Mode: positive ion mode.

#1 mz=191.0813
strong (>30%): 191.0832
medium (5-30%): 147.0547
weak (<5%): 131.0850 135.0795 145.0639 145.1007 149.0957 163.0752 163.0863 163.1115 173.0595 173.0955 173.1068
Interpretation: Not annotated. RT 188 s.

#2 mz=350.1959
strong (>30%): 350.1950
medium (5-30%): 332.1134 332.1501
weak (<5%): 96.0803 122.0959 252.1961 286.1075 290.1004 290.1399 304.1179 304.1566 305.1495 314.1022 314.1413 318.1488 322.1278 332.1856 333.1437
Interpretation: Small ions: 122.0959 C8H12N+, 96.0803 C6H10N+. RT 190 s.

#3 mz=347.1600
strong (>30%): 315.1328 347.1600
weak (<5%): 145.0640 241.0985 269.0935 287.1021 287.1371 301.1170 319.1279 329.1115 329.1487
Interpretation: [M+H]+ of C18H22N2O5; a weak lead is COc1cc(-c2nc3c(n2O)C(=O)CC(C)(C)C3)cc(OC)c1OC or something close to it. RT 192 s.
Annotated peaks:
- 347.1600 precursor
- 329.1487 C18H21N2O4+ (loss of H2O)
- 315.1328 C17H19N2O4+ (loss of CH4O)

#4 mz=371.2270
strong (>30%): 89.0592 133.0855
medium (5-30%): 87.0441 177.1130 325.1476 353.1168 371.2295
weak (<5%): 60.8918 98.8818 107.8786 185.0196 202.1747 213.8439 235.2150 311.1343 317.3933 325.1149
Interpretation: Tentatively Octaethylene glycol, OCCOCCOCCOCCOCCOCCOCCOCCO (C16H34O9, [M+H]+). A better scan would help confirm this. RT 194 s.
Ranked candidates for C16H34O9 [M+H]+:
- Octaethylene glycol, OCCOCCOCCOCCOCCOCCOCCOCCO: 61%
- none of these: 39%
Annotated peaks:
- 371.2295 precursor
- 133.0855 C6H13O3+
- 89.0592 C4H9O2+
- 87.0441 C4H7O2+

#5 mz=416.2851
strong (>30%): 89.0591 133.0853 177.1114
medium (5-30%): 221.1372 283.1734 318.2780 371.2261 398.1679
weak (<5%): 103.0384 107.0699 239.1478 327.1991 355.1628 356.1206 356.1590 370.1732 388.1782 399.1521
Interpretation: C18H42NO9+; most likely C18H38O9 as [M+NH4]+. No structure assigned. Class: Organooxygen compounds. RT 195 s.
Ranked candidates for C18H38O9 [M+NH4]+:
- 3,6,9,12,15,18,21,24-octaoxahexacosan-1-ol, CCOCCOCCOCCOCCOCCOCCOCCOCCO: 41%
- none of these: 59%
Annotated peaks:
- 371.2261 C16H35O9+ (loss of C2H7N)
- 327.1991 C14H31O8+ (loss of C4H11NO)
- 283.1734 C12H27O7+
- 239.1478 C10H23O6+
- 221.1372 C10H21O5+
- 177.1114 C8H17O4+
- 133.0853 C6H13O3+
- 107.0699 C4H11O3+
- 89.0591 C4H9O2+

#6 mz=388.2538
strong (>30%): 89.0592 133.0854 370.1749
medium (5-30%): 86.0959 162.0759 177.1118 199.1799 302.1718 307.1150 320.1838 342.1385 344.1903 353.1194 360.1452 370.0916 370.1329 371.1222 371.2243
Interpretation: Likely Octaethylene glycol, OCCOCCOCCOCCOCCOCCOCCOCCO (C16H34O9, [M+NH4]+). RT 195 s.
Ranked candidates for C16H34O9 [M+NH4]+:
- Octaethylene glycol, OCCOCCOCCOCCOCCOCCOCCOCCO: 79%
- none of these: 21%
Annotated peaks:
- 344.1903 C13H30NO9+ (loss of C3H8)
- 177.1118 C8H17O4+ (*CCOCCOCCOCCO)
- 162.0759 C6H12NO4+
- 133.0854 C6H13O3+ (*CCOCCOCCO)
- 89.0592 C4H9O2+ (*CCOCCO)

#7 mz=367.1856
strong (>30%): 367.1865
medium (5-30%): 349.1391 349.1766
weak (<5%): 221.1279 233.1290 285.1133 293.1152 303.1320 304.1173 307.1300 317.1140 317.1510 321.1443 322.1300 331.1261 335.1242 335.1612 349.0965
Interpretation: Tentative composition C21H28NaO4+. RT 197 s.

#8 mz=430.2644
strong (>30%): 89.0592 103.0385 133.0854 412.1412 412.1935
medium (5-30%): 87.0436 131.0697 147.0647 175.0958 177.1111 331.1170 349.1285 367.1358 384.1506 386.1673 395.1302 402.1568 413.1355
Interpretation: Tentatively CCOC(=O)COCCOCCOCCOCCOCCOCCOCCO (C18H36O10, [M+NH4]+). Class: Carboxylic acids and derivatives. A better scan would help confirm this. RT 197 s.
Ranked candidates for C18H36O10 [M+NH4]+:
- CCOC(=O)COCCOCCOCCOCCOCCOCCOCCO: 64%
- COC(=O)CCOCCOCCOCCOCCOCCOCCOCCO: 5%
- none of these: 31%
Annotated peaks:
- 177.1111 C8H17O4+
- 175.0958 C8H15O4+
- 147.0647 C6H11O4+
- 133.0854 C6H13O3+
- 131.0697 C6H11O3+
- 103.0385 C4H7O3+
- 89.0592 C4H9O2+
- 87.0436 C4H7O2+

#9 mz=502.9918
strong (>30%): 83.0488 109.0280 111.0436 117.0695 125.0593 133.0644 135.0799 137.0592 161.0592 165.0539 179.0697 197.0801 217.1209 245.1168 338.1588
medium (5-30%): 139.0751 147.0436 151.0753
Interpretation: Small ions: 151.0753 C9H11O2+, 139.0751 C8H11O2+, 135.0799 C9H11O+, 125.0593 C7H9O2+, 117.0695 C9H9+, 111.0436 C6H7O2+, 109.0280 C6H5O2+, 83.0488 C5H7O+. RT 201 s.

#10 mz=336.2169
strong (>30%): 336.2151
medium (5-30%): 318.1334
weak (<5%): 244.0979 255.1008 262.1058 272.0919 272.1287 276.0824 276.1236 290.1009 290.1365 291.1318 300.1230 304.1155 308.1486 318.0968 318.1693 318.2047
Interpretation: Reads as calcium adduct ion (CaC13H34N3O4+). RT 202 s.

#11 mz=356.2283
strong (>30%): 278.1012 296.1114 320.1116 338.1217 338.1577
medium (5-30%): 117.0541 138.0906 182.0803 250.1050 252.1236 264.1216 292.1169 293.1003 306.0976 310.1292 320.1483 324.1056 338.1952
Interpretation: Small ions: 138.0906 C8H12NO+, 117.0541 C5H9O3+. RT 204 s.

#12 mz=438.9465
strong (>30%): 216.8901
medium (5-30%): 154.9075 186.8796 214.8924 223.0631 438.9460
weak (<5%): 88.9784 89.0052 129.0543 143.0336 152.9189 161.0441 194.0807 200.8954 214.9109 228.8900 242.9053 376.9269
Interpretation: Reads as inorganic or metal-containing ion. RT 206 s.

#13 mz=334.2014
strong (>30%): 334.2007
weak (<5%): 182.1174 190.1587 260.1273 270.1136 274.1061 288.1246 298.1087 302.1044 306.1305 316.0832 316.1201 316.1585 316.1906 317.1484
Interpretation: Tentative composition C19H28NO4+. RT 206 s.

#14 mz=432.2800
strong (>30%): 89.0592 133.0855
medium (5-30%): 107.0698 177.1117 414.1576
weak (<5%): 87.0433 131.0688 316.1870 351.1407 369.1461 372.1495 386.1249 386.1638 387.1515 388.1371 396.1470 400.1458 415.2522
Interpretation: Likely Nonaethylene glycol, OCCOCCOCCOCCOCCOCCOCCOCCOCCO (C18H38O10, [M+NH4]+). RT 209 s.
Ranked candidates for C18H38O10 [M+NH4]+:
- Nonaethylene glycol, OCCOCCOCCOCCOCCOCCOCCOCCOCCO: 84%
- none of these: 16%
Annotated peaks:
- 177.1117 C8H17O4+ (*CCOCCOCCOCCO)
- 133.0855 C6H13O3+ (*CCOCCOCCO)
- 107.0698 C4H11O3+ (*OCCOCCO)
- 89.0592 C4H9O2+ (*CCOCCO)
- 87.0433 C4H7O2+

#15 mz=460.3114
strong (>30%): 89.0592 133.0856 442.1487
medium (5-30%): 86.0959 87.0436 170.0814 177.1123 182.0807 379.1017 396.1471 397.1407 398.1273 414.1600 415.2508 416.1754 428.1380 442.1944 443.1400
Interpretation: C20H46NO10+; most likely C20H42O10 as [M+NH4]+. No structure assigned. Class: Organooxygen compounds. RT 209 s.
Ranked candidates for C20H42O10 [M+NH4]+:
- PEG-10EO, CCOCCOCCOCCOCCOCCOCCOCCOCCOCCO: 19%
- OCCOCCOCCOCCOCCCCOCCOCCOCCOCCO: 5%
- OCCOCCOCCOCCCCOCCOCCOCCOCCOCCO (in silico): 4%
- none of these: 72%
Annotated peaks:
- 182.0807 C9H12NO3+
- 177.1123 C8H17O4+
- 170.0814 C8H12NO3+
- 133.0856 C6H13O3+
- 89.0592 C4H9O2+
- 87.0436 C4H7O2+

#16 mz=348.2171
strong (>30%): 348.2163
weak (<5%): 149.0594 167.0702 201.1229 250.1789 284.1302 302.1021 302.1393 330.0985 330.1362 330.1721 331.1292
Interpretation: Ion formula C20H30NO4+; adduct and structure open. A better scan would help confirm this. RT 212 s.

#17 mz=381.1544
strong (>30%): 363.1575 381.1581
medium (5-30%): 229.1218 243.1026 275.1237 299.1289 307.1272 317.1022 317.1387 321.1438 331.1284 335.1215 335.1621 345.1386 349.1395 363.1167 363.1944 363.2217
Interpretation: Ion formula C19H25O8+; adduct and structure open. A better scan would help confirm this. RT 213 s.

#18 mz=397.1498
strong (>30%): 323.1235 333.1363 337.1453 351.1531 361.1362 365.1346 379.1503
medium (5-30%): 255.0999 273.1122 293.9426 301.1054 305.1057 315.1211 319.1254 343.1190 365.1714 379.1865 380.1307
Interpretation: Reads as metal adduct ion. A better scan would help confirm this. RT 213 s.

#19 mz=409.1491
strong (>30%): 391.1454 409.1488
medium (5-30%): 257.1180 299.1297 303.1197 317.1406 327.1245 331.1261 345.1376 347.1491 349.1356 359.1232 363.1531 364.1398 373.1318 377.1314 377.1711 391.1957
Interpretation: Ion formula C20H25O9+; adduct and structure open. A better scan would help confirm this. RT 214 s.

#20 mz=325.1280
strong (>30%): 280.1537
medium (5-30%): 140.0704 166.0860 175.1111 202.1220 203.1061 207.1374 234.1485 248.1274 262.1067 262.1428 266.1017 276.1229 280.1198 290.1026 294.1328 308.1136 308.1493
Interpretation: Reads as metal adduct ion. RT 215 s.

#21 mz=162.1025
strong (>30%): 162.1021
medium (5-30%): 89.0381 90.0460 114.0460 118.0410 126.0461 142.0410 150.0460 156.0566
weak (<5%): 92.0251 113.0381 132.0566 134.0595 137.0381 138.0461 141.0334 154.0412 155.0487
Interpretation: Small ions: 89.0381 C7H5+. RT 217 s.

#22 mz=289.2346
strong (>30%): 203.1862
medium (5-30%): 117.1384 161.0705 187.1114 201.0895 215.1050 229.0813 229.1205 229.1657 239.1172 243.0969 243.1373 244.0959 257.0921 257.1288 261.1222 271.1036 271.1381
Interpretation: Tentatively CN(C)NC(=O)NCCCCCCNC(=O)NN(C)C (C12H28N6O2, [M+H]+). RT 218 s.

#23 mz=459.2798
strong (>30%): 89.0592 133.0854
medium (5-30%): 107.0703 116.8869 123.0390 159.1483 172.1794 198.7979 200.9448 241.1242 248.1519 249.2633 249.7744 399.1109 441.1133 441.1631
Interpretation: Likely decaethylene glycol, OCCOCCOCCOCCOCCOCCOCCOCCOCCOCCO (C20H42O11, [M+H]+). A better scan would help confirm this. RT 220 s.
Ranked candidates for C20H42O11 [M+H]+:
- decaethylene glycol, OCCOCCOCCOCCOCCOCCOCCOCCOCCOCCO: 77%
- none of these: 23%
Annotated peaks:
- 133.0854 C6H13O3+ (*CCOCCOCCO)
- 107.0703 C4H11O3+ (*OCCOCCO)
- 89.0592 C4H9O2+ (*CCOCCO)

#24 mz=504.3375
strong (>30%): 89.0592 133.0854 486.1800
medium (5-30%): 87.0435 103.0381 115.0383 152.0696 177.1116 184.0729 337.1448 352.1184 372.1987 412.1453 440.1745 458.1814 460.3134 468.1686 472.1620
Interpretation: C22H50NO11+; most likely C22H46O11 as [M+NH4]+. No structure assigned. A better scan would help confirm this. RT 221 s.
Ranked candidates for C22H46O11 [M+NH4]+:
- OCCOCCOCCOCCOCCCCOCCOCCOCCOCCOCCO: 27%
- none of these: 73%
Annotated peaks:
- 177.1116 C8H17O4+
- 152.0696 C8H10NO2+
- 133.0854 C6H13O3+
- 115.0383 C5H7O3+
- 103.0381 C4H7O3+
- 89.0592 C4H9O2+
- 87.0435 C4H7O2+

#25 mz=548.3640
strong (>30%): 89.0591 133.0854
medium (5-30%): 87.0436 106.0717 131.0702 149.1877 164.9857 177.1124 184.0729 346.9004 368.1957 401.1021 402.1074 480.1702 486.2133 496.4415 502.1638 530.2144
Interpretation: Tentative composition C24H54NO12+. Class: Organooxygen compounds. RT 232 s.
Annotated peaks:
- 177.1124 C8H17O4+
- 133.0854 C6H13O3+
- 131.0702 C6H11O3+
- 89.0591 C4H9O2+
- 87.0436 C4H7O2+

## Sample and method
Source given for the study: environmental samples
MS platform: LTQ Orbitrap Elite
Material: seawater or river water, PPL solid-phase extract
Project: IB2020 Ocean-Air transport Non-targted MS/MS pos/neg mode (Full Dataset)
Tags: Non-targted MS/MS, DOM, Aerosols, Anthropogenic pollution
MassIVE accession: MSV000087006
